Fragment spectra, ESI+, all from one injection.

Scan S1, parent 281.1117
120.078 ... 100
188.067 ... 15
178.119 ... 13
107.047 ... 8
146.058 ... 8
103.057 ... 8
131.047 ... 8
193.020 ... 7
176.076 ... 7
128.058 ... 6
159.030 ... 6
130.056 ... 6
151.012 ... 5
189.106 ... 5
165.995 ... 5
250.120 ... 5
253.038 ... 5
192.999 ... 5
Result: Best ion formula, uncertain: C13H17N2O5+. A better scan would help confirm this. (p = 0.60). Observed at 0.9 min.
Peak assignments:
  m/z 107.047 C2H7N2O3+
  m/z 131.047 C9H7O+
  m/z 146.058 C9H8NO+
  m/z 159.030 C6H7O5+
Ranked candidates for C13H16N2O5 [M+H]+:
  beta-aspartyl-phenylalanine, NC(CC(=O)NC(Cc1ccccc1)C(=O)O)C(=O)O: 29%
  Asp-Phe, NC(CC(=O)O)C(=O)NC(Cc1ccccc1)C(=O)O: 3%
  none of these: 68%

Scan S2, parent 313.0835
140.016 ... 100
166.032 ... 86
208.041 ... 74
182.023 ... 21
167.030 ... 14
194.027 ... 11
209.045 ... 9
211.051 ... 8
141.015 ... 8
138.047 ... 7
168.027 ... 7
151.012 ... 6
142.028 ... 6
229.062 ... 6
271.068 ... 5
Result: [M+H]+ of C13H16N2O5S, probably Acetaminophen mercapturate, CC(=O)Nc1ccc(O)c(SCC(NC(C)=O)C(=O)O)c1. Likely class: Carboxylic acids and derivatives. (p = 0.78). Observed at 1.5 min.
Peak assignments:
  m/z 140.016 C6H6NOS+
  m/z 166.032 C8H8NOS+
  m/z 168.027 C7H6NO4+
  m/z 194.027 C9H8NO2S+
Ranked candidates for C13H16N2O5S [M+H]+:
  Acetaminophen mercapturate, CC(=O)Nc1ccc(O)c(SCC(NC(C)=O)C(=O)O)c1: 78%
  none of these: 22%

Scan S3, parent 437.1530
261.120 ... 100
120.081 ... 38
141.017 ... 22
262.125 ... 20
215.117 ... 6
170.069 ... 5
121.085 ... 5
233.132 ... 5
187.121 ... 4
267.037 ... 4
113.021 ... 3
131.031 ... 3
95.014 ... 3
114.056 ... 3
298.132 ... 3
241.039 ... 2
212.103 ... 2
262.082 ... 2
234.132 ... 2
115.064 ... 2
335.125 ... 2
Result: Likely formula C20H24N2O9 ([M+H]+, ion C20H25N2O9+). Likely class: Organooxygen compounds. A better scan would help confirm this. (p = 0.90). Observed at 2.3 min.
Peak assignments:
  m/z 120.081 C8H10N+
  m/z 141.017 C6H5O4+
  m/z 187.121 C12H15N2+
  m/z 215.117 C13H15N2O+
  m/z 233.132 C18H17+
Ranked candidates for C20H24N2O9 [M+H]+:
  O=C(O)C1OC(OC2CC3C(=O)NC(Cc4ccccc4)C(=O)N3C2)C(O)C(O)C1O (in silico): 15%
  none of these: 85%

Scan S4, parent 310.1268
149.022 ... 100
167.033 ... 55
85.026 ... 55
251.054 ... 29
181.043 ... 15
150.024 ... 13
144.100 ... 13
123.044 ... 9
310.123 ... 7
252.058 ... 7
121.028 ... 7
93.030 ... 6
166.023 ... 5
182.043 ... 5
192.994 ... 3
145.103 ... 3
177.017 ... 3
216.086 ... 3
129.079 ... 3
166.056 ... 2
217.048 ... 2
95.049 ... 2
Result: Likely formula C15H19NO6 ([M+H]+, ion C15H20NO6+). (p = 0.80). Observed at 2.4 min.
Peak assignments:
  m/z 85.026 C4H5O2+
  m/z 121.028 C7H5O2+
  m/z 123.044 C7H7O2+
  m/z 144.100 C7H14NO2+
  m/z 149.022 C8H5O3+
  m/z 167.033 C8H7O4+
  m/z 182.043 C8H8NO4+
  m/z 251.054 C12H11O6+
Ranked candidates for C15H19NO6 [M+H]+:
  C[N+](C)(C)CC(CC(=O)[O-])OC(=O)c1ccc2c(c1)OCO2 (in silico): 13%
  C[N+](C)(C)CC(CC(=O)[O-])OC(=O)c1cccc(C(=O)O)c1 (in silico): 3%
  none of these: 84%

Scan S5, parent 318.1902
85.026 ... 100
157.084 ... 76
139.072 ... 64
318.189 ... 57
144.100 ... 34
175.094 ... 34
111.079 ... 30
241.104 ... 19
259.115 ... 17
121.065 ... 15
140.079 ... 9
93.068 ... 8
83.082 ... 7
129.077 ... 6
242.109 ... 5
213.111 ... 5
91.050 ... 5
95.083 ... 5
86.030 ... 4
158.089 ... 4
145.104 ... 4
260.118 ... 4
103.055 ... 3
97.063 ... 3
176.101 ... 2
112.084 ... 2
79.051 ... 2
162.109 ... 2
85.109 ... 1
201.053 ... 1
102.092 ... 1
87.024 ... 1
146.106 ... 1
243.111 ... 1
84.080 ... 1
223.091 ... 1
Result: Tentatively the lipid CAR 8:1;O2 (C15H27NO6, [M+H]+). (p = 0.54). Observed at 2.5 min.
Peak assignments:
  m/z 85.026 C4H5O2+
  m/z 93.068 C7H9+
  m/z 111.079 C7H11O+
  m/z 121.065 C8H9O+
  m/z 144.100 C7H14NO2+
  m/z 157.084 C8H13O3+
  m/z 213.111 C11H17O4+
  m/z 241.104 C12H17O5+
  m/z 259.115 C12H19O6+
  m/z 318.189 C15H28NO6+ (precursor)

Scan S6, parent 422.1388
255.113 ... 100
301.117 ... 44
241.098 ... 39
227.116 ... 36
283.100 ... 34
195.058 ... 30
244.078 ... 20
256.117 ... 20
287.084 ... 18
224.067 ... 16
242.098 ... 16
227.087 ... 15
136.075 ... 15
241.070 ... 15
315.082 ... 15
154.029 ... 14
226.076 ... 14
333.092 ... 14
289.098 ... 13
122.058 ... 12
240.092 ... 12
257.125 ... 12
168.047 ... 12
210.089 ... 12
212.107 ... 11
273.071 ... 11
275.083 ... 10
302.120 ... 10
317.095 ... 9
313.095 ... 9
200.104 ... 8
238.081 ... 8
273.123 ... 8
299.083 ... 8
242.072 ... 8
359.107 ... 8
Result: Ranked ion formulas (unconfirmed): C19H24N3O6S+ (100% of fragment height). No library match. Observed at 2.5 min.

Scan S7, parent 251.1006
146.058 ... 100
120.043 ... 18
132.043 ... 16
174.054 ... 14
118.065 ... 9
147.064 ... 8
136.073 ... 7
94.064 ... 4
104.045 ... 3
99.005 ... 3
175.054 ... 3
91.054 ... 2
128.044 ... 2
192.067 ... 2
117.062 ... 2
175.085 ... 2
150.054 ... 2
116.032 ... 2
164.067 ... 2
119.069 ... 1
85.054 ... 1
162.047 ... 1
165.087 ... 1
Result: Tentatively 2-acetamido-4-(2-aminophenyl)-4-oxobutanoic acid, CC(=O)NC(CC(=O)c1ccccc1N)C(=O)O (C12H14N2O4, [M+H]+). Likely class: Organooxygen compounds. (p = 0.56). Observed at 2.6 min.
Peak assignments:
  m/z 118.065 C8H8N+
  m/z 120.043 C7H6NO+
  m/z 132.043 C8H6NO+
  m/z 146.058 C9H8NO+
  m/z 174.054 C10H8NO2+
Ranked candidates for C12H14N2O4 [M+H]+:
  2-acetamido-4-(2-aminophenyl)-4-oxobutanoic acid, CC(=O)NC(CC(=O)c1ccccc1N)C(=O)O: 56%
  none of these: 44%

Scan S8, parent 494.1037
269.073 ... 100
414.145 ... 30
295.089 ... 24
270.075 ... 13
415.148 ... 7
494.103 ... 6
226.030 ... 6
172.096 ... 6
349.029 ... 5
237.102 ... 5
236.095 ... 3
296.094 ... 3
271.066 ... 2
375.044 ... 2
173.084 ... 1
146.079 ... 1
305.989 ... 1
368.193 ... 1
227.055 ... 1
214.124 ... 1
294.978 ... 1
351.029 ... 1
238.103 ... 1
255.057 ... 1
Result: Likely formula C21H23N3O7S2 ([M+H]+, ion C21H24N3O7S2+). (p = 0.81). Observed at 2.6 min.
Peak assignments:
  m/z 172.096 C8H14NO3+
  m/z 237.102 C15H13N2O+
  m/z 414.145 C21H24N3O4S+
  m/z 494.103 C21H24N3O7S2+ (precursor)

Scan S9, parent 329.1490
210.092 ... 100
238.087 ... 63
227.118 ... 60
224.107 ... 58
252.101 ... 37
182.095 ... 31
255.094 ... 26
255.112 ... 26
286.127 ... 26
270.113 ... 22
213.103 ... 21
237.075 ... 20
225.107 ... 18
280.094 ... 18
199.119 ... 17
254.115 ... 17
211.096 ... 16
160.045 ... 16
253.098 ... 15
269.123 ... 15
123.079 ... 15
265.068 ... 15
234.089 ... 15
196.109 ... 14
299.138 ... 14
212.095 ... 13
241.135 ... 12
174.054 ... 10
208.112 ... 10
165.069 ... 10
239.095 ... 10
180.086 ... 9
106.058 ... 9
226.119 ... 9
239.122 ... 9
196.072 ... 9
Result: Losses from the precursor: CH2O to 299.138, C2H4O2 to 269.123, C2H5NO2 to 254.115. No formula scored well. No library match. Observed at 2.8 min.

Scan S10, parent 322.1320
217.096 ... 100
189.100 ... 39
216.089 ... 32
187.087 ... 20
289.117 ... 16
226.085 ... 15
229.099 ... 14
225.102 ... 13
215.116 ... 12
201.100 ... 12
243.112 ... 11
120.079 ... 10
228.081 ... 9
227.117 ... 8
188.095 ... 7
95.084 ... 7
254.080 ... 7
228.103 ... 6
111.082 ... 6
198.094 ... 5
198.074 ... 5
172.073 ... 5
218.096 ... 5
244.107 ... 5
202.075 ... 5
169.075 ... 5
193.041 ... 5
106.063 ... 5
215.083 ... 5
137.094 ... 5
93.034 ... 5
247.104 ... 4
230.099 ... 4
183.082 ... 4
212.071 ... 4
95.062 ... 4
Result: Best ion formula, uncertain: C13H24NO6S+. A better scan would help confirm this. (p = 0.63). Observed at 2.9 min.
Peak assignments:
  m/z 93.034 C6H5O+
  m/z 95.084 C7H11+
  m/z 106.063 C7H8N+
  m/z 111.082 C7H11O+
  m/z 120.079 C8H10N+
  m/z 183.082 C10H15OS+
  m/z 198.074 C9H12NO4+
  m/z 198.094 C10H16NOS+
  m/z 228.103 C11H18NO2S+

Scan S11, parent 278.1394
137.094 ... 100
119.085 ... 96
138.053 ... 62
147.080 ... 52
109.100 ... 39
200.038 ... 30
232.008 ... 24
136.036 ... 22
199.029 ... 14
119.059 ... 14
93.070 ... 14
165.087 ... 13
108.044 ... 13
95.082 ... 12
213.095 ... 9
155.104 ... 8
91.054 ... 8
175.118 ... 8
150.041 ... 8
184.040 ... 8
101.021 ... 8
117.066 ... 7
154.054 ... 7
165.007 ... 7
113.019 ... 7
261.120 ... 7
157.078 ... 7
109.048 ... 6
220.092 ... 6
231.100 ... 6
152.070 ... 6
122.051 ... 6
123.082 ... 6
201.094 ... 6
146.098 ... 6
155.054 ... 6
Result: Best ion formula, uncertain: C15H20NO4+. (p = 0.54). Observed at 3.0 min.
Peak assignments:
  m/z 91.054 C7H7+
  m/z 93.070 C7H9+
  m/z 101.021 C4H5O3+
  m/z 108.044 C6H6NO+
  m/z 109.048 C3H9O4+
  m/z 109.100 C8H13+
  m/z 119.085 C9H11+
  m/z 138.053 C7H8NO2+
  m/z 146.098 C10H12N+
  m/z 147.080 C10H11O+
  m/z 152.070 C8H10NO2+
  m/z 231.100 C14H15O3+

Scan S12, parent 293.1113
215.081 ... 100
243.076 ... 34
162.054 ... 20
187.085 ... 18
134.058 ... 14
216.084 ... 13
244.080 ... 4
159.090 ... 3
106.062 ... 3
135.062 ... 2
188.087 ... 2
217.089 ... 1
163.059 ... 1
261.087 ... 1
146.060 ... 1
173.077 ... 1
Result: Likely formula C14H16N2O5 ([M+H]+, ion C14H17N2O5+). (p = 0.88). Observed at 3.1 min.
Peak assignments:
  m/z 134.058 C8H8NO+
  m/z 162.054 C9H8NO2+
  m/z 187.085 C11H11N2O+
  m/z 215.081 C12H11N2O2+
  m/z 243.076 C13H11N2O3+

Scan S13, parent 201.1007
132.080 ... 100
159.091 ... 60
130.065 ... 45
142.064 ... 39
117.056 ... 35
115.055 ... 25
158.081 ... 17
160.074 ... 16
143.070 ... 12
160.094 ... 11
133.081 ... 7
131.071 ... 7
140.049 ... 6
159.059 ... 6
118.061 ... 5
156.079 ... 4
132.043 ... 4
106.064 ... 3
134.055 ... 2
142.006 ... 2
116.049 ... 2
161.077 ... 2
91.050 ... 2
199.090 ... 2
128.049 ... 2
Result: Best ion formula, uncertain: C12H13N2O+. (p = 0.68). Observed at 3.1 min.
Peak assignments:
  m/z 115.055 C9H7+
  m/z 130.065 C9H8N+
  m/z 132.080 C9H10N+
  m/z 140.049 C10H6N+
  m/z 142.064 C10H8N+
  m/z 159.091 C10H11N2+
  m/z 160.074 C10H10NO+

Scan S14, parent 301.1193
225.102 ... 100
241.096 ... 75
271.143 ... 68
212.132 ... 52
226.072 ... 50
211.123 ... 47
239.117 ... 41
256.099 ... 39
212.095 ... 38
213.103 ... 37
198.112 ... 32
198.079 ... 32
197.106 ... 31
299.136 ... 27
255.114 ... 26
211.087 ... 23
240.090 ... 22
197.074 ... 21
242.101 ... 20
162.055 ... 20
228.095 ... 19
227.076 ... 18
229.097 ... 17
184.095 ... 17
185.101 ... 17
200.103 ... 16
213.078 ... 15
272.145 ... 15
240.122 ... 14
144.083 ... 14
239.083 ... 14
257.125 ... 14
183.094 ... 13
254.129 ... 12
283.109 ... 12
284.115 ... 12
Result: Best ion formula, uncertain: C16H17N2O4+. (p = 0.84). Observed at 3.4 min.
Peak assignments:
  m/z 162.055 C9H8NO2+
  m/z 197.106 C13H13N2+
  m/z 211.087 C13H11N2O+
  m/z 211.123 C14H15N2+
  m/z 213.103 C13H13N2O+
  m/z 225.102 C14H13N2O+
  m/z 229.097 C13H13N2O2+
  m/z 239.083 C14H11N2O2+
  m/z 239.117 C15H15N2O+
  m/z 241.096 C14H13N2O2+
  m/z 255.114 C15H15N2O2+
  m/z 257.125 C15H17N2O2+
  m/z 283.109 C16H15N2O3+

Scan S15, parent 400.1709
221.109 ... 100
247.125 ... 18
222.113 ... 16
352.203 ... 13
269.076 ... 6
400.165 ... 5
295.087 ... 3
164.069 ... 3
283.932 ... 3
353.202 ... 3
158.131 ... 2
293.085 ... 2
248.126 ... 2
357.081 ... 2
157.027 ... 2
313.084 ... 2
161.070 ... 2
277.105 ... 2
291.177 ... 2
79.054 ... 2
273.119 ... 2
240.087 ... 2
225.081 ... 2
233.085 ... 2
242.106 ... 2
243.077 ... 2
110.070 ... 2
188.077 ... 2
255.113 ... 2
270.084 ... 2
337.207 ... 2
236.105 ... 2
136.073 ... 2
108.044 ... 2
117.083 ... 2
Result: [M+H]+ of C21H25N3O3S, probably Quetiapine Sulfoxide, [O-][S+]1c2ccccc2N=C(N2CCN(CCOCCO)CC2)c2ccccc21. Likely class: Benzothiazepines. A better scan would help confirm this. (p = 0.87). Observed at 3.4 min.
Peak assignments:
  m/z 269.076 C15H13N2OS+
  m/z 352.203 C21H26N3O2+
  m/z 400.165 C21H26N3O3S+ (precursor)
Ranked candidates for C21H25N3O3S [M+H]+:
  Quetiapine Sulfoxide, [O-][S+]1c2ccccc2N=C(N2CCN(CCOCCO)CC2)c2ccccc21: 87%
  none of these: 13%

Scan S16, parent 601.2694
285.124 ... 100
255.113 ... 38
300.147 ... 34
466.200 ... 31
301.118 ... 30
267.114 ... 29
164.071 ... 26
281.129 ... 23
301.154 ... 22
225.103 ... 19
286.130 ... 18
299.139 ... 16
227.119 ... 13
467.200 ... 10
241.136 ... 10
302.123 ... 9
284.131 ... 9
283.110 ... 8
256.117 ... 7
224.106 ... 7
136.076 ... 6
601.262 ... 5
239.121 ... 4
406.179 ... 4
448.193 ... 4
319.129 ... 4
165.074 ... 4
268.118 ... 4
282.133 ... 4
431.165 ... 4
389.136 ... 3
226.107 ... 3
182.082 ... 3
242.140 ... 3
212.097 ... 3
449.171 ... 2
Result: Best ion formula, uncertain: C33H37N4O7+. Likely class: Tetrapyrroles and derivatives. (p = 0.54). Observed at 3.6 min.
Peak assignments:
  m/z 136.076 C8H10NO+
  m/z 164.071 C9H10NO2+
  m/z 224.106 C15H14NO+
  m/z 225.103 C14H13N2O+
  m/z 227.119 C14H15N2O+
  m/z 239.121 C8H19N2O6+
  m/z 241.136 C8H21N2O6+
  m/z 300.147 C20H18N3+
  m/z 301.154 C17H21N2O3+
  m/z 448.193 C30H26NO3+
  m/z 601.262 C33H37N4O7+ (precursor)
Ranked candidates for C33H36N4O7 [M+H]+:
  C=CC1=C(C)C(=Cc2[nH]c(Cc3[nH]c(C=C4NC(=O)C(C)=C4C=C)c(C)c3CCC(=O)O)c(CCC(=O)O)c2C)[NH+]([O-])C1=O: 20%
  C=CC1=C(C)C(=Cc2[nH]c(Cc3[nH]c(C=C4NC(=O)C(C)=C4C=C)c(C)c3CCC(=O)O)c(CCC(=O)O)c2C)N(O)C1=O: 7%
  none of these: 73%

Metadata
Sample origin: Homo sapiens
Instrument: maXis
Material: plasma
Data set: S aureus infection biomarkers
